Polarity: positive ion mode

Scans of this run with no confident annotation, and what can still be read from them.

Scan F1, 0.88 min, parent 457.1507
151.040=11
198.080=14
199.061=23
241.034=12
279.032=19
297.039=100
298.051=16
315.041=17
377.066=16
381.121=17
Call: Ion formula probably C24H25O9+. This scan alone may not settle the call.

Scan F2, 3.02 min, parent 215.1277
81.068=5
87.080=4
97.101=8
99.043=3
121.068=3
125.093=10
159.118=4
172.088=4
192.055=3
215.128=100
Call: Ion formula probably C11H19O4+.

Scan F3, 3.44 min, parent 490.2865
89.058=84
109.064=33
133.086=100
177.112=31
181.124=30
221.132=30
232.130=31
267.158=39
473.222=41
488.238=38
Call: Ion formula probably C20H44NO12+. This spectrum alone may not be enough to confirm it.

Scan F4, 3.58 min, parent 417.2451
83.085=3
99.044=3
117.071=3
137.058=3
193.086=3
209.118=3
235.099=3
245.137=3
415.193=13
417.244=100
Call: Low-mass fragments fit 99.044 C5H7O2+, 83.085 C6H11+.

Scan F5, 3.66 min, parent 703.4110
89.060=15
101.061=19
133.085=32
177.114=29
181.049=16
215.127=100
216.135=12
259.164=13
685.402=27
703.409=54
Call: Low-mass fragments fit 133.085 C6H13O3+, 89.060 C4H9O2+. Commonly read as 133.085 (polyethylene glycol unit), though other structures fit.

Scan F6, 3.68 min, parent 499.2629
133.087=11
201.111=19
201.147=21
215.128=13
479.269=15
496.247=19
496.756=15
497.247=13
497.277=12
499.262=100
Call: No annotation.

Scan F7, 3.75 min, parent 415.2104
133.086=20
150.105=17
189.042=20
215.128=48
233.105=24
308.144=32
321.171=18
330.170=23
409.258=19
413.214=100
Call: Low-mass fragments fit 133.086 C6H13O3+. Commonly read as 133.086 (polyethylene glycol unit), though other structures fit.

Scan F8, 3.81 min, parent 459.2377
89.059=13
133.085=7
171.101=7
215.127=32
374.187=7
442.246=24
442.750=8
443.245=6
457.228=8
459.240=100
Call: Low-mass fragments fit 171.101 C9H15O3+, 89.059 C4H9O2+. Commonly read as 89.059 (polyethylene glycol unit), though other structures fit.

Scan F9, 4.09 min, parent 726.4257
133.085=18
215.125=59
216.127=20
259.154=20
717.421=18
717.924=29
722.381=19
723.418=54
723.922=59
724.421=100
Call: Low-mass fragments fit 133.085 C6H13O3+. Commonly read as 133.085 (polyethylene glycol unit), though other structures fit.

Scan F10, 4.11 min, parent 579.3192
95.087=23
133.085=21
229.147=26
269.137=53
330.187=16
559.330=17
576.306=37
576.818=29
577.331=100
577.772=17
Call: Unassigned.

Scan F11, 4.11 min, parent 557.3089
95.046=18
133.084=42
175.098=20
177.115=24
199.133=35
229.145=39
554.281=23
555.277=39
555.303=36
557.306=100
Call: Ion formula probably C30H46NaO8+. This ion alone may not settle the call.

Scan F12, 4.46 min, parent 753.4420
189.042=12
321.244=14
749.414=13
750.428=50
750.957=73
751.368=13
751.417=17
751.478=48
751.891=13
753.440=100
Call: No confident match or formula.

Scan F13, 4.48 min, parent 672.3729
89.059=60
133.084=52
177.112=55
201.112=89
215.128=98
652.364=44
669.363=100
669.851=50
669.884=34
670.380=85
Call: Mass differences fit HF to 652.364. Low-mass fragments fit 89.059 C4H9O2+. Commonly read as 89.059 (polyethylene glycol unit), though other structures fit.

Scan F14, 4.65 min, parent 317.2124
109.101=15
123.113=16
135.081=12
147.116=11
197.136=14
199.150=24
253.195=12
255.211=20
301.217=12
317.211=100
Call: Ion formula probably C20H29O3+. This scan alone may not settle the call.

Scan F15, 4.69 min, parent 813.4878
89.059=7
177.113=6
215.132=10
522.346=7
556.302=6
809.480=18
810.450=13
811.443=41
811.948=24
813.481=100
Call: Low-mass fragments fit 89.059 C4H9O2+. Commonly read as 89.059 (polyethylene glycol unit), though other structures fit.
